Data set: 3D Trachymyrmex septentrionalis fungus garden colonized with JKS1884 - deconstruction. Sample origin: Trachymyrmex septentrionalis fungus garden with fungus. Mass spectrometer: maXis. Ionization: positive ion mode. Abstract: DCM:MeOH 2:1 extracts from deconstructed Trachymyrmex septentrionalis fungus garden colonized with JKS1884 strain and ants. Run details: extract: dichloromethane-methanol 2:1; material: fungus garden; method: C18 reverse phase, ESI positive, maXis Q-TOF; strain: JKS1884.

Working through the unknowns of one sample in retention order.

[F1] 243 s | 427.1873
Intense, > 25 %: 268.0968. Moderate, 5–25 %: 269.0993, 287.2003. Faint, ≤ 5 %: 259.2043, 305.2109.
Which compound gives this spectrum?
Not annotated.

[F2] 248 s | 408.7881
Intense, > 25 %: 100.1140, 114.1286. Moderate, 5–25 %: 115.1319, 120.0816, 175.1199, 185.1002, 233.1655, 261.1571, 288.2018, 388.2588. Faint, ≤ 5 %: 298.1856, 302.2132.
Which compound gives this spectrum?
Low-mass fragments fit 120.0816 C8H10N+, 114.1286 C7H16N+.

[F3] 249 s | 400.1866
Intense, > 25 %: 241.0968 [C14H13N2O2+ (C7H13NO3 lost)]. Moderate, 5–25 %: 150.0465, 163.0482, 242.0986. Faint, ≤ 5 %: 133.9688, 151.0397, 211.1444, 223.0839.
Identity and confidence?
Ion C21H26N3O5+, likely [M+H]+ of C21H25N3O5; structure open.

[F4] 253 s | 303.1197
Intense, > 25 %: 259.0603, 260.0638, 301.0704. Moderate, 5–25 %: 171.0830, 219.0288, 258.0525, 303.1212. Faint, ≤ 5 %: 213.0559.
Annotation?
Tentative composition C15H20NaO5+. This scan alone may not settle the call. Much of the strong signal is not assigned to this ion.

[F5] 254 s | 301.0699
Intense, > 25 %: 259.0593 [C14H11O5+ (C2H2O lost)], 301.0707 [precursor]. Moderate, 5–25 %: 213.0566, 241.0481, 258.0521 [C14H10O5+•], 260.0639. Faint, ≤ 5 %: 219.0266.
Annotation?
Tentative composition C16H13O6+.

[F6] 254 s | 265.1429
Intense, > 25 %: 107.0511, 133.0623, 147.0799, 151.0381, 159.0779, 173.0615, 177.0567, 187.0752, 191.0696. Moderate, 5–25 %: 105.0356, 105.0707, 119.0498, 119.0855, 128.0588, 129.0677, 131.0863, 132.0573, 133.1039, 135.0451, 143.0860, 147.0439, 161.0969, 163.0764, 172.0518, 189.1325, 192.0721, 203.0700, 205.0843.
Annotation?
The ion is C15H21O4+. This scan alone may not settle the call.

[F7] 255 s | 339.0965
Intense, > 25 %: 175.0761 [C11H11O2+ (C4H10ClNaO3 lost)], 203.0709 [C12H11O3+ (C3H10ClNaO2 lost)], 217.1252, 221.0811 [C12H13O4+ (C3H8ClNaO lost)], 339.0953 [precursor]. Moderate, 5–25 %: 119.0864 [C9H11+], 129.0699 [C10H9+], 131.0867 [C10H11+], 147.0824, 149.0968 [C10H13O+ (C5H8ClNaO4 lost)], 157.1022 [C12H13+ (C3H8ClNaO5 lost)], 168.0940 [C13H12+•], 171.1157, 177.0874, 189.1259 [C11H18NaO+ (C4H3ClO4 lost)], 199.1138, 200.1142, 204.0741, 222.0841, 235.1323 [C14H19O3+ (CH2ClNaO2 lost)], 245.1197, 254.0903, 259.1339, 263.1245 [C13H20NaO4+ (C2HClO lost)], 285.1349, 293.1045, 303.1212 [C15H20NaO5+ (HCl lost)], 311.1136.
What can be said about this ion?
Likely Heptelidic acid chlorohydrin, CC(C)C1CCC(O)(CCl)C2C(=O)OCC(C(=O)O)=CC12 or a close isomer (C15H21ClO5, [M+Na]+). Likely class: Prenol lipids.
Possible structures for C15H21ClO5 [M+Na]+ (probability): Heptelidic acid chlorohydrin, CC(C)C1CCC(O)(CCl)C2C(=O)OCC(C(=O)O)=CC12: 49%; not listed: 51%

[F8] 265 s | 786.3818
Intense, > 25 %: 786.3804 [precursor]. Faint, ≤ 5 %: 147.0719, 150.0453, 168.0634, 175.0744 [C9H9N3O+•], 201.1037 [C12H13N2O+], 206.0830 [C12H11N2Na+•], 211.1062 [C8H16N2NaO3+], 221.0764, 255.1242, 325.2006, 329.1007, 401.6811, 425.2079, 447.1278, 453.1851, 455.0949, 525.0319, 569.0940, 687.3198, 715.3507, 742.3601, 743.3783 [C38H52N6NaO8+ (HNCO lost)], 746.3244, 758.3897 [C38H53N7NaO8+ (CO lost)], 759.3771, 768.3736 [C39H51N7NaO8+ (H2O lost)], 769.3894.
Annotation?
Tentative composition C39H53N7NaO9+. This scan alone may not settle the call.
Possible structures for C39H53N7O9 [M+Na]+ (probability): Talaromin A, CCC(C)C1NC(=O)C(C)NC(=O)C(C(C)O)NC(=O)C(Cc2ccc(O)cc2)NC(=O)C(C(C)C)NC(=O)c2ccccc2NC(=O)C2CCCN2C1=O: 10%; not listed: 90%

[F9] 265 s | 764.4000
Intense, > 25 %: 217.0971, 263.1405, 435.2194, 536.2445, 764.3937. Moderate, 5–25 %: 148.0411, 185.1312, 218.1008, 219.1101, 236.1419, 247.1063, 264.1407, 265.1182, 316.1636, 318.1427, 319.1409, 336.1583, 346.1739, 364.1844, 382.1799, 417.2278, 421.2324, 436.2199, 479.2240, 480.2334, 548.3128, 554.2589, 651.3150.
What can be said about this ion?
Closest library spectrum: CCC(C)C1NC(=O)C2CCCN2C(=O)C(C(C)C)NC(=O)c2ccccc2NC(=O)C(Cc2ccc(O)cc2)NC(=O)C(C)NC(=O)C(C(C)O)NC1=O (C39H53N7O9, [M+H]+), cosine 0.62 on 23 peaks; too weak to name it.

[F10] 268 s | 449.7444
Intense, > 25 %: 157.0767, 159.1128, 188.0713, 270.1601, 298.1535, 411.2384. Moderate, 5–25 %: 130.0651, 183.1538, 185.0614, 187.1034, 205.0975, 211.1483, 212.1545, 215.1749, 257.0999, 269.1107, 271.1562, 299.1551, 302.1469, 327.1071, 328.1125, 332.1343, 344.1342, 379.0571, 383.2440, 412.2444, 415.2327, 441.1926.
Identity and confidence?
Low-mass fragments fit 157.0767 C10H9N2+, 130.0651 C9H8N+.

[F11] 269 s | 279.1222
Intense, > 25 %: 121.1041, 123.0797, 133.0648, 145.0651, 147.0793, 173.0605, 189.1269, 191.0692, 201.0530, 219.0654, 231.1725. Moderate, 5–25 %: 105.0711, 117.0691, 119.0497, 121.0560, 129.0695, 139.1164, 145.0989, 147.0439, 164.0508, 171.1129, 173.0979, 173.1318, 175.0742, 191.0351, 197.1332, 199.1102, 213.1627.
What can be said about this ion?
The ion is C15H19O5+.

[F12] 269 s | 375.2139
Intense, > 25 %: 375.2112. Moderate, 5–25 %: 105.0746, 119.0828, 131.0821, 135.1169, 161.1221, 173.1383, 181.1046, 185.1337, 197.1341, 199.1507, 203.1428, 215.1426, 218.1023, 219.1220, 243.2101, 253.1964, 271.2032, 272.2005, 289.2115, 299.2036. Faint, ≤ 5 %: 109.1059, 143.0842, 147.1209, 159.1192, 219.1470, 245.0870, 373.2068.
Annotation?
Low-mass fragments fit 135.1169 C10H15+.

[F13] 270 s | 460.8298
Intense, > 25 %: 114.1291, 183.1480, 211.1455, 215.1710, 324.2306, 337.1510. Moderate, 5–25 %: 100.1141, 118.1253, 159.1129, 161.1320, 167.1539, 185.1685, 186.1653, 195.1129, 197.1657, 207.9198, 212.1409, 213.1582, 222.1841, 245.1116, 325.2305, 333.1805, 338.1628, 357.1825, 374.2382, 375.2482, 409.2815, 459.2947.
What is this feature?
Low-mass fragments fit 167.1539 C10H19N2+, 161.1320 C12H17+.

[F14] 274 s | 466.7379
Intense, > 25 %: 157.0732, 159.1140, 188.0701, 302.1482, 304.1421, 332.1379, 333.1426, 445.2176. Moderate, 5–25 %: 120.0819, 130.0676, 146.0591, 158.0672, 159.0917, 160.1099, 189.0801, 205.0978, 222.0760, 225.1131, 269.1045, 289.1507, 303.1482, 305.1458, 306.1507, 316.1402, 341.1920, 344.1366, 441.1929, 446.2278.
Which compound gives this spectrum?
Low-mass fragments fit 159.0917 C10H11N2+.

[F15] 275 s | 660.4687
Intense, > 25 %: 114.1285 [C7H16N+], 289.1907 [C17H25N2O2+], 402.2733, 529.3748 [C30H49N4O4+ (C6H13NO2 lost)]. Moderate, 5–25 %: 100.1135, 115.1325, 220.0953, 224.1603 [C8H22N3O4+], 241.1904, 261.1970 [C16H25N2O+], 290.1934, 374.2736, 403.2769, 530.3739. Faint, ≤ 5 %: 234.1089, 245.1150 [C10H17N2O5+], 259.2011 [C13H27N2O3+], 404.2856.
Best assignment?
Tentative composition C36H62N5O6+.

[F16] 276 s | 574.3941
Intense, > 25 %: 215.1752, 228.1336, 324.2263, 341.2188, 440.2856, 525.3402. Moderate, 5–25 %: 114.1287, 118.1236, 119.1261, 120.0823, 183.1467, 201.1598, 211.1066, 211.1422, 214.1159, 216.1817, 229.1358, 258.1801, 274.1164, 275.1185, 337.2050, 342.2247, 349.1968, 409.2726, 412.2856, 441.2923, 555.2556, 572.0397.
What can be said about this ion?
Low-mass fragments fit 118.1236 C6H16NO+, 114.1287 C7H16N+.

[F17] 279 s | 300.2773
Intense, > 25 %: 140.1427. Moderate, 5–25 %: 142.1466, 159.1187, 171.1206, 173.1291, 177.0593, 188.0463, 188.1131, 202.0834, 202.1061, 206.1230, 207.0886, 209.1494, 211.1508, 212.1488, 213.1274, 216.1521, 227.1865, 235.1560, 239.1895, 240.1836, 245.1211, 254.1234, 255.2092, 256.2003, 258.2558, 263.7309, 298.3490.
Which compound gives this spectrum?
Unassigned.

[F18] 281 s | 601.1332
Intense, > 25 %: 258.0513 [C14H10O5+•], 300.0616, 557.1078 [C30H21O11+ (C2H4O lost)], 601.1340 [precursor]. Moderate, 5–25 %: 229.0489 [C13H9O4+], 259.0565, 301.0668, 302.0771, 515.0969 [C28H19O10+ (C4H6O2 lost)], 516.0969, 558.1077, 559.1231 [C30H23O11+ (C2H2O lost)], 583.1219 [C32H23O11+ (H2O lost)]. Faint, ≤ 5 %: 230.0585, 257.0455 [C14H9O5+], 284.0678, 303.0799, 348.1412, 471.0637, 472.0785, 497.0807, 514.0851, 539.0956 [C30H19O10+ (C2H6O2 lost)], 541.1135 [C30H21O10+ (C2H4O2 lost)], 542.1134, 555.1269 [C31H23O10+ (CH2O2 lost)], 560.1250, 584.1245.
Best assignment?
[M+H]+ of C32H24O12, probably CC(=O)Cc1cc(=O)c2c(O)c3c(O)cc(O)c(-c4c(O)cc(O)c5c(O)c6c(=O)cc(CC(C)O)oc6cc45)c3cc2o1. Likely class: Naphthopyrans.
Possible structures for C32H24O12 [M+H]+ (probability): CC(=O)Cc1cc(=O)c2c(O)c3c(O)cc(O)c(-c4c(O)cc(O)c5c(O)c6c(=O)cc(CC(C)O)oc6cc45)c3cc2o1: 71%; not listed: 29%

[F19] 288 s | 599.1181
Intense, > 25 %: 258.0524 [C14H10O5+•], 300.0624 [C16H12O6+•], 557.1066 [C30H21O11+ (C2H2O lost)], 599.1186 [precursor]. Moderate, 5–25 %: 301.0661, 515.0971 [C28H19O10+ (C4H4O2 lost)], 558.1112. Faint, ≤ 5 %: 229.0496 [C13H9O4+], 259.0569, 497.0857, 514.0909, 516.0995, 539.0979 [C30H19O10+ (C2H4O2 lost)], 556.0986, 559.1180.
Identity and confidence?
Tentative composition C32H23O12+. Likely class: Naphthopyrans.
